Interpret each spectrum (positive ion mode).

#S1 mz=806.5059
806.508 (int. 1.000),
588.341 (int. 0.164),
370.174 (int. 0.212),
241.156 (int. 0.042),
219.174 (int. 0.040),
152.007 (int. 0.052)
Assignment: Tentatively CC(C)Cc1cc(Cn2c(=O)n(Cc3cc(CC(C)C)c(O)c(C(C)(C)C)c3)c(=O)n(Cc3cc(CC(C)C)c(O)c(C(C)(C)C)c3)c2=O)cc(C(C)(C)C)c1O or a related isomer (C48H69N3O6, [M+Na]+). (p = 0.51). Elutes at 14.5 min.
Assigned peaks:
  152.007 C3H3N3NaO3+
  219.174 C15H23O+
  241.156 C15H22NaO+
  370.174 C18H25N3NaO4+
  588.341 C33H47N3NaO5+
  806.508 C48H69N3NaO6+ (precursor)
Possible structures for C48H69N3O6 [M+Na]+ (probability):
  Irganox 3114, CC(C)(C)c1cc(Cn2c(=O)n(Cc3cc(C(C)(C)C)c(O)c(C(C)(C)C)c3)c(=O)n(Cc3cc(C(C)(C)C)c(O)c(C(C)(C)C)c3)c2=O)cc(C(C)(C)C)c1O: 0.30
  CC(C)Cc1cc(Cn2c(=O)n(Cc3cc(CC(C)C)c(O)c(C(C)(C)C)c3)c(=O)n(Cc3cc(CC(C)C)c(O)c(C(C)(C)C)c3)c2=O)cc(C(C)(C)C)c1O: 0.03
  none of these: 0.67

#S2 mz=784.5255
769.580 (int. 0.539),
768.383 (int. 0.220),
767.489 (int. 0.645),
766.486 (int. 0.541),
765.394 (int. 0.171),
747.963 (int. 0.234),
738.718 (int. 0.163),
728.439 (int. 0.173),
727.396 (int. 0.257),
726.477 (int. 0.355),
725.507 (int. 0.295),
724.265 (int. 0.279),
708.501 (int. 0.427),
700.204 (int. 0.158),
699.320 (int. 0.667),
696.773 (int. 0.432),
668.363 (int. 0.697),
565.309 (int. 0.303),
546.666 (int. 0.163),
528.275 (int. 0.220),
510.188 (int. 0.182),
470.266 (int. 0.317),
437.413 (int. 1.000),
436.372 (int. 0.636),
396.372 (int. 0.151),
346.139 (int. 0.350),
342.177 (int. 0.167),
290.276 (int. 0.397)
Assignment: Best ion formula, uncertain: C48H70N3O6+. Another ion of the same compound would help confirm this. Elutes at 14.6 min.

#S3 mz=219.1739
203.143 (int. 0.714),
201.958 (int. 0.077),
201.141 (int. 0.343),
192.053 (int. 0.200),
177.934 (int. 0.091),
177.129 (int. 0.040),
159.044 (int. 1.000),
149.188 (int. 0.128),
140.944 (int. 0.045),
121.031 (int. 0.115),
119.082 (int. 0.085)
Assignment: Best ion formula, uncertain: C15H23O+. The call may need more than this one scan. Some main peaks are unassigned, so the spectrum may be mixed. Elutes at 14.7 min.

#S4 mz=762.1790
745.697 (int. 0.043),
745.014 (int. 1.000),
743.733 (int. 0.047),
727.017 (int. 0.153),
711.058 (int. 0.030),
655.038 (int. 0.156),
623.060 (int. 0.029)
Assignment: Reads as siloxane background ion. A better scan would help confirm this. (p = 0.93). Elutes at 14.8 min.

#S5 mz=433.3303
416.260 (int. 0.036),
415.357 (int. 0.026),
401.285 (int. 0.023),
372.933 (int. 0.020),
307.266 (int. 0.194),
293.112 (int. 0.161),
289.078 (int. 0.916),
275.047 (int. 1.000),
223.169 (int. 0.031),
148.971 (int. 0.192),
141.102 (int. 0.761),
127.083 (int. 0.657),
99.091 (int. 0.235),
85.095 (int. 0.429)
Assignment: Composition C27H45O4+; not identified further. A better scan would help confirm this. Some main peaks are unassigned, so the spectrum may be mixed. Elutes at 14.8 min.

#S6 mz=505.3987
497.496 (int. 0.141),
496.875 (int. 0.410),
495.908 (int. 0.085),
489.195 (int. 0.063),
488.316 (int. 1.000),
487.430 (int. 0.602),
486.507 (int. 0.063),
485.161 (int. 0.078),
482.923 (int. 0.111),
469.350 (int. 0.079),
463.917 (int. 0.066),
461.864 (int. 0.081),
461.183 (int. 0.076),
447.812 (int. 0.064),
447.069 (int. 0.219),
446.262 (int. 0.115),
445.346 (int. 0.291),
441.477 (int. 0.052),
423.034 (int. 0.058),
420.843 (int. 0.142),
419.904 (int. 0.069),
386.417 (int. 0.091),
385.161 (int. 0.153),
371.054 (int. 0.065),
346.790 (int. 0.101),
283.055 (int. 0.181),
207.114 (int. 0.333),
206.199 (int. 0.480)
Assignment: Best ion formula, uncertain: C30H53N2O4+. A better scan would help confirm this. Elutes at 14.9 min.

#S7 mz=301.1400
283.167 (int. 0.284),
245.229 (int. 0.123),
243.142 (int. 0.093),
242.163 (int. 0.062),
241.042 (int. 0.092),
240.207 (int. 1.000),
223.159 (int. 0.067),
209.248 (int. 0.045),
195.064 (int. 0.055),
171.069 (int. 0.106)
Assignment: Composition C16H22NaO4+; not identified further. Another ion of the same compound would help confirm this. Elutes at 15.0 min.

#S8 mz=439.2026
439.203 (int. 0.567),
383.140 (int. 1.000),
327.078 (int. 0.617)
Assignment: Likely formula C26H31O4P ([M+H]+, ion C26H32O4P+). (p = 0.78). Elutes at 15.1 min.
Assigned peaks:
  327.078 C18H16O4P+ loss of C8H16
  383.140 C22H24O4P+ loss of C4H8
  439.203 C26H32O4P+ (precursor)
Possible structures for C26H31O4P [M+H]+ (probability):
  bis(4-tert-butylphenyl) phenyl phosphate, CC(C)(C)c1ccc(OP(=O)(Oc2ccccc2)Oc2ccc(C(C)(C)C)cc2)cc1: 0.30
  bis(2-tert-butylphenyl) phenyl phosphate, CC(C)(C)c1ccccc1OP(=O)(Oc1ccccc1)Oc1ccccc1C(C)(C)C: 0.12
  (2,4-ditert-butylphenyl) diphenyl phosphate, CC(C)(C)c1ccc(OP(=O)(Oc2ccccc2)Oc2ccccc2)c(C(C)(C)C)c1: 0.03
  none of these: 0.55

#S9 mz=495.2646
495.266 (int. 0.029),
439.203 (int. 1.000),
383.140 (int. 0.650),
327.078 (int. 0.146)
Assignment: Tentatively tris(4-tert-butylphenyl) phosphate, CC(C)(C)c1ccc(OP(=O)(Oc2ccc(C(C)(C)C)cc2)Oc2ccc(C(C)(C)C)cc2)cc1 (C30H39O4P, [M+H]+). (p = 0.53). Elutes at 15.1 min.
Assigned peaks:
  327.078 C18H16O4P+ loss of C12H24
  383.140 C22H24O4P+ loss of C8H16
  439.203 C26H32O4P+ loss of C4H8
  495.266 C30H40O4P+ (precursor)
Possible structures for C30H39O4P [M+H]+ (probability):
  tris(4-tert-butylphenyl) phosphate, CC(C)(C)c1ccc(OP(=O)(Oc2ccc(C(C)(C)C)cc2)Oc2ccc(C(C)(C)C)cc2)cc1: 0.53
  Tris(tert-butylphenyl) phosphate, CC(C)(C)c1ccccc1OP(=O)(Oc1ccccc1C(C)(C)C)Oc1ccccc1C(C)(C)C: 0.09
  tris[4-(2-methylpropyl)phenyl] phosphate, CC(C)Cc1ccc(OP(=O)(Oc2ccc(CC(C)C)cc2)Oc2ccc(CC(C)C)cc2)cc1: 0.06
  none of these: 0.32

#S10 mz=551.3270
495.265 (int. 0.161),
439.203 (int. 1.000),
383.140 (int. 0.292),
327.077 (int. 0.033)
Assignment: Tentatively bis(2,4-ditert-butylphenyl) phenyl phosphate, CC(C)(C)c1ccc(OP(=O)(Oc2ccccc2)Oc2ccc(C(C)(C)C)cc2C(C)(C)C)c(C(C)(C)C)c1 (C34H47O4P, [M+H]+). (p = 0.55). Elutes at 15.2 min.
Assigned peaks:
  383.140 C22H24O4P+ loss of C12H24
  439.203 C26H32O4P+ loss of C8H16
  495.265 C30H40O4P+ loss of C4H8
Possible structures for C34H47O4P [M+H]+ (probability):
  bis(2,4-ditert-butylphenyl) phenyl phosphate, CC(C)(C)c1ccc(OP(=O)(Oc2ccccc2)Oc2ccc(C(C)(C)C)cc2C(C)(C)C)c(C(C)(C)C)c1: 0.55
  none of these: 0.45

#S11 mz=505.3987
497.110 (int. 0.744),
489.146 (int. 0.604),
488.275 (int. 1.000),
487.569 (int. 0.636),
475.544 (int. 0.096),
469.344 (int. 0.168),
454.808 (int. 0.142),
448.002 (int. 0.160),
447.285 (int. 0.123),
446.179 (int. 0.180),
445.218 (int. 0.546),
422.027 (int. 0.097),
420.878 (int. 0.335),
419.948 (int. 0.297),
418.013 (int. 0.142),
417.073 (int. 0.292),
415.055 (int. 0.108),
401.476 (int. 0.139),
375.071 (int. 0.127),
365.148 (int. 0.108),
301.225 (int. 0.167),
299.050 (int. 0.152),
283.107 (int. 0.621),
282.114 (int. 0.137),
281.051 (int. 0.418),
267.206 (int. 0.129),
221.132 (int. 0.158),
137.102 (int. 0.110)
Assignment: Best ion formula, uncertain: C30H53N2O4+. A better scan would help confirm this. Some main peaks are unassigned, so the spectrum may be mixed. Elutes at 15.2 min.

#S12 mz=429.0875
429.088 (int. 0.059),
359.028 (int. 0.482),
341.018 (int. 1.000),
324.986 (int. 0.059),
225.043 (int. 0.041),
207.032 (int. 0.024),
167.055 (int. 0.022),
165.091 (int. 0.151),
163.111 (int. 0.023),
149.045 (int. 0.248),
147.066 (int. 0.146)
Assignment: Reads as siloxane background ion. (p = 0.95). Elutes at 15.2 min.

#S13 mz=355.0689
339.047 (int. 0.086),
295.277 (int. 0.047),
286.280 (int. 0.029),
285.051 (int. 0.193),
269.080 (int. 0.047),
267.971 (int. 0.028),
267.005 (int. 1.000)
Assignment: Reads as siloxane background ion. A better scan would help confirm this. (p = 0.93). Elutes at 15.3 min.

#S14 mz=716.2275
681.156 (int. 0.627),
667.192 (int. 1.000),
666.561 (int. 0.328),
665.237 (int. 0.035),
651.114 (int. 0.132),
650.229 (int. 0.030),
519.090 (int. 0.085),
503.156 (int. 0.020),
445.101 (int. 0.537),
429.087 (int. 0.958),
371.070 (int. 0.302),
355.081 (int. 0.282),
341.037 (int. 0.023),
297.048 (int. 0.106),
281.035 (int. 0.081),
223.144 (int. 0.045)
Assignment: Reads as siloxane background ion. A better scan would help confirm this. (p = 0.93). Elutes at 15.3 min.

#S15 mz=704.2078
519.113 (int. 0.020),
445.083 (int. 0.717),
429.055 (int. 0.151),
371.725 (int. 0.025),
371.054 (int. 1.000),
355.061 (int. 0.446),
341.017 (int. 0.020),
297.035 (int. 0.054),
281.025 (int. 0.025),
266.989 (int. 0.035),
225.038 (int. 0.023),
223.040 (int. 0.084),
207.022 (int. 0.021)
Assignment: Reads as siloxane background ion. A better scan would help confirm this. (p = 0.93). Elutes at 15.3 min.

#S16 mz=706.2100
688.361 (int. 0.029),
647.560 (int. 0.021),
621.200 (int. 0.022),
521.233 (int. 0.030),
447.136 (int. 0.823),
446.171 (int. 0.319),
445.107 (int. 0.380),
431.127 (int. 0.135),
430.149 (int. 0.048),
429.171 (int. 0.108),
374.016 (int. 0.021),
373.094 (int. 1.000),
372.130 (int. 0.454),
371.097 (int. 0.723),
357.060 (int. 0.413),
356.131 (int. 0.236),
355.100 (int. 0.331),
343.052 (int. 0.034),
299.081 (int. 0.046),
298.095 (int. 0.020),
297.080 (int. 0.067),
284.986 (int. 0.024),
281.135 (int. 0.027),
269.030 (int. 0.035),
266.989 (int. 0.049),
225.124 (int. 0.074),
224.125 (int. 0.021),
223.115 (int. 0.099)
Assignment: Reads as siloxane background ion. A better scan would help confirm this. (p = 0.93). Elutes at 15.4 min.

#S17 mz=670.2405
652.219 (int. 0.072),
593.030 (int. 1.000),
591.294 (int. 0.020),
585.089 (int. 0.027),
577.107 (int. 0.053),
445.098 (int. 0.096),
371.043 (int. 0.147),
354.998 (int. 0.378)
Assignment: Reads as siloxane background ion. A better scan would help confirm this. (p = 0.93). Elutes at 15.4 min.

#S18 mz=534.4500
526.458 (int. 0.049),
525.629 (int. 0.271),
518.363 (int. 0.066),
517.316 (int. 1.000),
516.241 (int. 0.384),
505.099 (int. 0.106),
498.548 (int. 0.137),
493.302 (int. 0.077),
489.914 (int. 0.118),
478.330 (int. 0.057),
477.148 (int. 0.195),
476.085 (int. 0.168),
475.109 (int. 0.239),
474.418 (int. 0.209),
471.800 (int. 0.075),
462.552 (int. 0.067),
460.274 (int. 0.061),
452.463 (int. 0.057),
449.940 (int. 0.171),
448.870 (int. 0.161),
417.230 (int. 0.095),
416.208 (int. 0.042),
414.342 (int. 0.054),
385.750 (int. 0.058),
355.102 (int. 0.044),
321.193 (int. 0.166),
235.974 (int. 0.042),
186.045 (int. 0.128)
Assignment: Best ion formula, uncertain: C33H60NO4+. A better scan would help confirm this. Some main peaks are unassigned, so the spectrum may be mixed. Elutes at 15.5 min.

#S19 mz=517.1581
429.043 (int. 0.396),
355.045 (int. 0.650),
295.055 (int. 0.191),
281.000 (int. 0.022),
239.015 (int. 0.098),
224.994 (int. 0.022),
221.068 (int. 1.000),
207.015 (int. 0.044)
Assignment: Reads as siloxane background ion. A better scan would help confirm this. (p = 0.93). Elutes at 15.5 min.

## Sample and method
Acquired on: LTQ Velos ETD
Method: LC-MS/MS lipidomics, positive mode
Run type: pooled QC
Dataset: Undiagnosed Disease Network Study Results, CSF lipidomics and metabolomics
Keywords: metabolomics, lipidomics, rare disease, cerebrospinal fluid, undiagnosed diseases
